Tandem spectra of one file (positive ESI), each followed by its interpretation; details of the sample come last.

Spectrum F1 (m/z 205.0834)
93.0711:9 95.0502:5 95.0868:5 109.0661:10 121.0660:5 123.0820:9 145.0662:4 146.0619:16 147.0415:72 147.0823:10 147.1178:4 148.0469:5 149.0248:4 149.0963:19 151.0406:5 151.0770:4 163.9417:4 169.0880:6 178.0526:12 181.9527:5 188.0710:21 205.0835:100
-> C10H14NaO3+; most likely C10H14O3 as [M+Na]+. No structure assigned. Another ion of the same compound would help confirm this. Estimated probability 0.76. tR 1.3 min.
Annotated peaks: m/z 95.0502 C6H7O+; m/z 121.0660 C8H9O+; m/z 147.0415 C7H8NaO2+; m/z 205.0835 C10H14NaO3+ (precursor)

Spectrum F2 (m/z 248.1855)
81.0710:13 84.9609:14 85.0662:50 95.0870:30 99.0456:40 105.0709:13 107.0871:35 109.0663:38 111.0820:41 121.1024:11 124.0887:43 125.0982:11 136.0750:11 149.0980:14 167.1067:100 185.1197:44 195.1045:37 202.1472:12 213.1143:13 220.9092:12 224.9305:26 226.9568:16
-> Composition C12H26NO4+; not identified further. A better scan would help confirm this. Some main peaks are unassigned, so the spectrum may be mixed. tR 1.3 min.

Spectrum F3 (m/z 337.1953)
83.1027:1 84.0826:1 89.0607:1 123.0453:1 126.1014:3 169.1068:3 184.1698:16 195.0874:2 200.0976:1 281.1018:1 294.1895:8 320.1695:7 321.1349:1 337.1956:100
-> Losses from the precursor: NH3 to 320.1695, HNCO to 294.1895. Formula candidates: C18H29N2O2S+ (score 0.14, explains 49%). tR 1.3 min.

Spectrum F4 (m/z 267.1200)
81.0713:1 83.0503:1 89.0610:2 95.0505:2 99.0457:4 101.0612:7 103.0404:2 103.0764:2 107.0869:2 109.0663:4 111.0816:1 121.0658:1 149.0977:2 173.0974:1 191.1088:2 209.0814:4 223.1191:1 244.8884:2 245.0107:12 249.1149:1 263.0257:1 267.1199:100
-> Best ion formula, uncertain: C12H20NaO5+. tR 1.4 min.

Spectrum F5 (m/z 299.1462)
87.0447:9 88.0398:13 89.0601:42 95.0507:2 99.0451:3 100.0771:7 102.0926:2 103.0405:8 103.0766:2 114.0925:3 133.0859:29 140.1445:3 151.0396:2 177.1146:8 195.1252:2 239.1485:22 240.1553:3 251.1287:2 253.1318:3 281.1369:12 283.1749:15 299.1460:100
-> Best ion formula, uncertain: C13H24NaO6+. A better scan would help confirm this. Estimated probability 0.84. tR 1.3 min.
Annotated peaks: m/z 87.0447 C4H7O2+; m/z 89.0601 C4H9O2+; m/z 99.0451 C5H7O2+; m/z 151.0396 C8H7O3+; m/z 239.1485 C10H23O6+; m/z 281.1369 C13H22NaO5+; m/z 299.1460 C13H24NaO6+ (precursor)

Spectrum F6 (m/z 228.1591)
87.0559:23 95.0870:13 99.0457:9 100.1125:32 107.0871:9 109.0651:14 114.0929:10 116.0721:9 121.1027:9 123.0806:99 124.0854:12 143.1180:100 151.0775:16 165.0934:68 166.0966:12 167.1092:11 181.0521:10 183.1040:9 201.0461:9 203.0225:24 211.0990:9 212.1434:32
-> Composition C12H22NO3+; not identified further. A better scan would help confirm this. Some main peaks are unassigned, so the spectrum may be mixed. tR 1.4 min.

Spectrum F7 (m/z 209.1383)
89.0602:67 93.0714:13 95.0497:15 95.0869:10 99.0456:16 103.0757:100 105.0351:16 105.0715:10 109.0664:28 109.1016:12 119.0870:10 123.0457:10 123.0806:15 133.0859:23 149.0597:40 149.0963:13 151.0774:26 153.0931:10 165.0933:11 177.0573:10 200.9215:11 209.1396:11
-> [M+H]+ of C9H20O5; a weak lead is COCCOCCOCCOCCO or something close to it. A better scan would help confirm this. Estimated probability 0.50. tR 1.4 min.
Chance of each structure for C9H20O5 [M+H]+: 38% COCCOCCOCCOCCO; 62% other
Annotated peaks: m/z 89.0602 C4H9O2+; m/z 95.0497 C6H7O+; m/z 103.0757 C5H11O2+; m/z 109.1016 C8H13+; m/z 209.1396 C9H21O5+ (precursor)

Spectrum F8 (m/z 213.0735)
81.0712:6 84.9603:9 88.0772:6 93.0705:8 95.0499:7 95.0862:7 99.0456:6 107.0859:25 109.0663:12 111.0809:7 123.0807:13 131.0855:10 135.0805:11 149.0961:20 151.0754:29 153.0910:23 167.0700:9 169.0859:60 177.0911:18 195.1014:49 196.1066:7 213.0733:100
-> Best ion formula, uncertain: C8H14NaO5+. Another ion of the same compound would help confirm this. tR 1.5 min.

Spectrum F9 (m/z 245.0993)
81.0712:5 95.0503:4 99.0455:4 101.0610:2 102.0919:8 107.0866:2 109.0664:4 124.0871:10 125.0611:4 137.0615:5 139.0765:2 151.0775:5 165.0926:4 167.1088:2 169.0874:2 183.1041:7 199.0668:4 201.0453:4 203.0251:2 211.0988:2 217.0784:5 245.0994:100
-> Composition C9H18NaO6+; not identified further. Another ion of the same compound would help confirm this. tR 1.3 min.

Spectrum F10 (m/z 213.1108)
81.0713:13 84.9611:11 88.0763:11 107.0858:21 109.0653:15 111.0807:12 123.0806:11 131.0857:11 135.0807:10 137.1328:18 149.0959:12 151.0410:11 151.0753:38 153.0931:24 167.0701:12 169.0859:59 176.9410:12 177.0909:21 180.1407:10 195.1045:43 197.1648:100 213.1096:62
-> Losses from the precursor: 2 H2O to 177.0909, C2H6O to 167.0701, CH2O2 + H2O to 149.0959. Low-mass fragments fit 137.1328 C10H17+, 135.0807 C9H11O+, 111.0807 C7H11O+, 109.0653 C7H9O+, 107.0858 C8H11+, 88.0763 C4H10NO+. tR 1.3 min.

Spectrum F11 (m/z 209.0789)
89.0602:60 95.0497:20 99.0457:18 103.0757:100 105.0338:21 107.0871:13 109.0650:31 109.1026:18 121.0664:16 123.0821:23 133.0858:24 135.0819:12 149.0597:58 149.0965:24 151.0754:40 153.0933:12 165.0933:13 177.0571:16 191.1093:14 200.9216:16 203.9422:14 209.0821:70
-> Low-mass fragments fit 109.0650 C7H9O+, 103.0757 C5H11O2+, 95.0497 C6H7O+, 89.0602 C4H9O2+. Possible markers: 89.0602 (polyethylene glycol unit). tR 1.3 min.

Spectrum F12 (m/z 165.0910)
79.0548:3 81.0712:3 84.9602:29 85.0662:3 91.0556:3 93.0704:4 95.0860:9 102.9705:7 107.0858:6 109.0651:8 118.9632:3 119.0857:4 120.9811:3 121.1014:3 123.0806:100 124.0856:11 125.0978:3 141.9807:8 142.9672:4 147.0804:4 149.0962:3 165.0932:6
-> C10H13O2+; most likely C10H12O2 as [M+H]+. No structure assigned. Estimated probability 0.83. tR 1.3 min.
Annotated peaks: m/z 93.0704 C7H9+; m/z 95.0860 C7H11+; m/z 107.0858 C8H11+; m/z 109.0651 C7H9O+; m/z 119.0857 C9H11+; m/z 165.0932 C10H13O2+ (precursor)

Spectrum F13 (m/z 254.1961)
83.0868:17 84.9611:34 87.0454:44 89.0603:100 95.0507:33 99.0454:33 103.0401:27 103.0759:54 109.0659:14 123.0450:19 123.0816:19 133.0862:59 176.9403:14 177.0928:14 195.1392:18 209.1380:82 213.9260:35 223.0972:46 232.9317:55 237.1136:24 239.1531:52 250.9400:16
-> C11H28NO5+; most likely C11H24O5 as [M+NH4]+. No structure assigned. tR 1.4 min.

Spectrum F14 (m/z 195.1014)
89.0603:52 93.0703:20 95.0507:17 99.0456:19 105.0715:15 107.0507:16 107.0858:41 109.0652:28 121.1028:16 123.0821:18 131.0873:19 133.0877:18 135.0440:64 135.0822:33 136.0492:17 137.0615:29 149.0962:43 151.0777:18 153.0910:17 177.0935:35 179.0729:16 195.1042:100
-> Losses from the precursor: C2H2O to 153.0910, CH2O2 to 149.0962. Low-mass fragments fit 149.0962 C10H13O+, 109.0652 C7H9O+, 107.0858 C8H11+, 93.0703 C7H9+, 89.0603 C4H9O2+. Possible markers: 89.0603 (polyethylene glycol unit). tR 1.4 min.

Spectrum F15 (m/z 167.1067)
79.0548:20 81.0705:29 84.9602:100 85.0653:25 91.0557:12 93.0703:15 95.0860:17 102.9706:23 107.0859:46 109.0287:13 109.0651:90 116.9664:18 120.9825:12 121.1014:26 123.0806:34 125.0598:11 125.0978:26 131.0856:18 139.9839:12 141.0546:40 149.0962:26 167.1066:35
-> C10H15O2+; most likely C10H14O2 as [M+H]+. No structure assigned. Estimated probability 0.90. tR 1.4 min.
Annotated peaks: m/z 79.0548 C6H7+; m/z 81.0705 C6H9+; m/z 85.0653 C5H9O+; m/z 93.0703 C7H9+; m/z 95.0860 C7H11+; m/z 107.0859 C8H11+; m/z 109.0287 C6H5O2+; m/z 109.0651 C7H9O+; m/z 121.1014 C9H13+; m/z 125.0598 C7H9O2+; m/z 131.0856 C10H11+; m/z 149.0962 C10H13O+; m/z 167.1066 C10H15O2+ (precursor)

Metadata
Source given for the study: environmental samples
Acquired on: Q Exactive
Preparation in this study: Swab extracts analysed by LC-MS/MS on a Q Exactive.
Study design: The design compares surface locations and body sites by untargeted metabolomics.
Material: car surface swab
Area: passenger
Title: MS Human habitat Group 3
MassIVE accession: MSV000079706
